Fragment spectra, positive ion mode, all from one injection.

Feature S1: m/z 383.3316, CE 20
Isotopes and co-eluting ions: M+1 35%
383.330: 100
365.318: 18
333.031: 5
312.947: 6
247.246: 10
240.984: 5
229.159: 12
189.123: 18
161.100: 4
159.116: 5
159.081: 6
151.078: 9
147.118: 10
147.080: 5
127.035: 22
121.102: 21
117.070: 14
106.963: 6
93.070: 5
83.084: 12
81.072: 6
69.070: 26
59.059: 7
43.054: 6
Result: Tentative composition C27H43O+. Eluted at 7.3 min.
Peak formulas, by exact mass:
43.054 C3H7+
69.070 C5H9+
83.084 C6H11+
93.070 C7H9+
117.070 C9H9+
121.102 C9H13+
147.080 C10H11O+
147.118 C11H15+
159.081 C11H11O+
159.116 C12H15+
229.159 C16H21O+ (C11H22 lost)
365.318 C27H41+ (H2O lost)
383.330 C27H43O+ precursor
Chance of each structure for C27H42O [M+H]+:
0.39 7-dehydrodesmosterol, CC(C)=CCCC(C)C1CCC2C3=CC=C4CC(O)CCC4(C)C3CCC21C
0.61 not listed

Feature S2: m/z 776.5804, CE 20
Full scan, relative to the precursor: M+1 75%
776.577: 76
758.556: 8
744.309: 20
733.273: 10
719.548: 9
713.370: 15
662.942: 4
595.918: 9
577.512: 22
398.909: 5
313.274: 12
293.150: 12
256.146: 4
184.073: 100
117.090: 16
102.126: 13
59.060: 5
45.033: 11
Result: By mass alone: 102.126 C6H16N+, 59.060 C2H7N2+, 45.033 C2H5O+. Eluted at 7.3 min.

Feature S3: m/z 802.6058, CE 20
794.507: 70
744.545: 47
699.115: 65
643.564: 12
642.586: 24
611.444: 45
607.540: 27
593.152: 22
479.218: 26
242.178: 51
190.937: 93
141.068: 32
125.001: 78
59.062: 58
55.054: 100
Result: By mass alone: 59.062 C2H7N2+, 55.054 C4H7+. Eluted at 7.3 min.

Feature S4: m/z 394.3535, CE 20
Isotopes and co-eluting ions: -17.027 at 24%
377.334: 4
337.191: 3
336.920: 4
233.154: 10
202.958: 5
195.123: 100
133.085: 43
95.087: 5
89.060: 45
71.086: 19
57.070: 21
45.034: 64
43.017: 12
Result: Tentative composition C21H48NO5+. This spectrum alone may not be enough to confirm it. Eluted at 6.8 min.
Peak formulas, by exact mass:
43.017 C2H3O+
45.034 C2H5O+
57.070 C4H9+
71.086 C5H11+
95.087 C7H11+
195.123 C8H19O5+ (C13H29N lost)
Chance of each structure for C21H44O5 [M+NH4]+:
0.11 2-[2-[2-(2-tridecoxyethoxy)ethoxy]ethoxy]ethanol, CCCCCCCCCCCCCOCCOCCOCCOCCO
0.89 not listed

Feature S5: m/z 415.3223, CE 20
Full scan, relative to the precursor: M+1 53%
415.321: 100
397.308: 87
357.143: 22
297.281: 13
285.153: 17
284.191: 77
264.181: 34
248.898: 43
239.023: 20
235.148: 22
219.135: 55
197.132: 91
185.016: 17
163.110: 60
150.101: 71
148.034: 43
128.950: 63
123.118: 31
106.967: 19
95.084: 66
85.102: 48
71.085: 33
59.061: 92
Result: Mass differences fit H2O to 397.308. By mass alone: 123.118 C9H15+, 85.102 C6H13+, 71.085 C5H11+, 59.061 C2H7N2+. Eluted at 4.9 min.

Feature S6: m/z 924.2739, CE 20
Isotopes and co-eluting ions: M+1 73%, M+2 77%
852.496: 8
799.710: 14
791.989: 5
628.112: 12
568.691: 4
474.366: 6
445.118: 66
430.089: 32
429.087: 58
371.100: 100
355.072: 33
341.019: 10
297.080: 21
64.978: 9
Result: Likely siloxane background ion. Eluted at 6.3 min.

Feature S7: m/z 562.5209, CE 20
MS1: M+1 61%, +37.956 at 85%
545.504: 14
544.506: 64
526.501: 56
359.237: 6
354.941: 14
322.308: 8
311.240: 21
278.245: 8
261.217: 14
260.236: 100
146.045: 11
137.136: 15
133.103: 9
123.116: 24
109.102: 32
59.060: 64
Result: A weak lead: Cer 36:3;O2, C36H67NO3, [M+H]+. Eluted at 5.1 min.
Peak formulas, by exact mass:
109.102 C8H13+
123.116 C9H15+
260.236 C18H30N+
278.245 C18H32NO+
322.308 C21H40NO+
526.501 C36H64NO+ (2 H2O lost)
544.506 C36H66NO2+ (H2O lost)

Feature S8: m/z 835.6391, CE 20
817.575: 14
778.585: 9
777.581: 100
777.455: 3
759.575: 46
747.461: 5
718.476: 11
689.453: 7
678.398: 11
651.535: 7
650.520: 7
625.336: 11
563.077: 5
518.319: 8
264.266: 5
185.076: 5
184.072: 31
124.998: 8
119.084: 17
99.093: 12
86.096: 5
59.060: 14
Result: By mass alone: 99.093 C5H11N2+, 59.060 C2H7N2+. Eluted at 5.2 min.

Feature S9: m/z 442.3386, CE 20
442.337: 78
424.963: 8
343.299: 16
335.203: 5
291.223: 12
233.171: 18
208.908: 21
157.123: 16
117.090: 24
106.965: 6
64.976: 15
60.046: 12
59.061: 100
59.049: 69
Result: By mass alone: 60.046 C2H6NO+, 59.061 C2H7N2+, 59.049 C3H7O+. Eluted at 4.8 min.

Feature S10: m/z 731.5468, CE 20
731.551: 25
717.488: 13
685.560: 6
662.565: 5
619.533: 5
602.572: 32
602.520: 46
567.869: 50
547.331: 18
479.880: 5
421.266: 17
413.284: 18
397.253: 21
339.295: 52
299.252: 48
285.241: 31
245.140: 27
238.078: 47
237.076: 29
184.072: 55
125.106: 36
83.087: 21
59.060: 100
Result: By mass alone: 83.087 C6H11+, 59.060 C2H7N2+. Eluted at 7.3 min.

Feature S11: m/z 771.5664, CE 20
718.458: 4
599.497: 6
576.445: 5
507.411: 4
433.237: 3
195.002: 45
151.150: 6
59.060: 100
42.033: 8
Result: By mass alone: 59.060 C2H7N2+, 42.033 C2H4N+. The spectrum may be mixed. Eluted at 7.3 min.

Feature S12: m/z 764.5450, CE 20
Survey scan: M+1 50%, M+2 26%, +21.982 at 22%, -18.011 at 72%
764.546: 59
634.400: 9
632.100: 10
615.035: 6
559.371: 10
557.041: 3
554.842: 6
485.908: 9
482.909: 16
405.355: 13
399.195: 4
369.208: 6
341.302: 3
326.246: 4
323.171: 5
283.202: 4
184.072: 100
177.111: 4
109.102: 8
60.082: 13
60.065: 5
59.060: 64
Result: By mass alone: 109.102 C8H13+, 60.082 C3H10N+, 59.060 C2H7N2+. Eluted at 5.0 min.

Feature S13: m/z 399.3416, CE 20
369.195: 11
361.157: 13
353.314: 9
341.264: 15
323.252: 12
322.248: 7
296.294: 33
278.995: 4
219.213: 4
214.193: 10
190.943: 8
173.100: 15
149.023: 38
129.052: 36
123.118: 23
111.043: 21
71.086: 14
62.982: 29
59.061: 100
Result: By mass alone: 123.118 C9H15+, 71.086 C5H11+, 59.061 C2H7N2+. Eluted at 4.9 min.

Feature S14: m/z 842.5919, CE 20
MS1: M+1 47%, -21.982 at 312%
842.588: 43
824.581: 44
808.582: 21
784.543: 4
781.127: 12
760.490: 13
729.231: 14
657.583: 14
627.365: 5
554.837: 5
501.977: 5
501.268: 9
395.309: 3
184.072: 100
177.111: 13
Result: Tentative composition C44H86NNaO10P+. Class: Glycerophospholipids. Another ion of the same compound would help confirm this. Eluted at 5.7 min.
Peak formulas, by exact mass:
627.365 C31H57NaO9P+
824.581 C44H84NNaO9P+ (H2O lost)
842.588 C44H86NNaO10P+ precursor

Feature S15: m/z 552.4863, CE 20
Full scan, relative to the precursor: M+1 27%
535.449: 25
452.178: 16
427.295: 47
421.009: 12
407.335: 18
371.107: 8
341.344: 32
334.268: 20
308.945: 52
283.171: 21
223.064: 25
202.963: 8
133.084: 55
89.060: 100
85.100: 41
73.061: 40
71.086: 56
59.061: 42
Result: By mass alone: 89.060 C4H9O2+, 85.100 C6H13+, 71.086 C5H11+, 59.061 C2H7N2+. Eluted at 4.9 min.

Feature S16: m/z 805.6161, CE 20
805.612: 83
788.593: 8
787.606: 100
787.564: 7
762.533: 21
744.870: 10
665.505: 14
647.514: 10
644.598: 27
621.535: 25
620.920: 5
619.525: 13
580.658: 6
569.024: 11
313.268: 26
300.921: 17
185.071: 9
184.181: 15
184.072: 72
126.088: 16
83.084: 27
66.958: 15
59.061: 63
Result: Tentative composition C44H87NO9P+. What was isolated is the M+1 isotope of that ion. Eluted at 5.6 min.

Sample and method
Organism listed for the study: Mesocricetus auratus
MS platform: Agilent 6545 QTOF
This injection: chromatography: Reversed phase; Agilent InfinityLab Poroshell 120 EC-C18 (100 x 3mm,2.7um); material: Brain
Title: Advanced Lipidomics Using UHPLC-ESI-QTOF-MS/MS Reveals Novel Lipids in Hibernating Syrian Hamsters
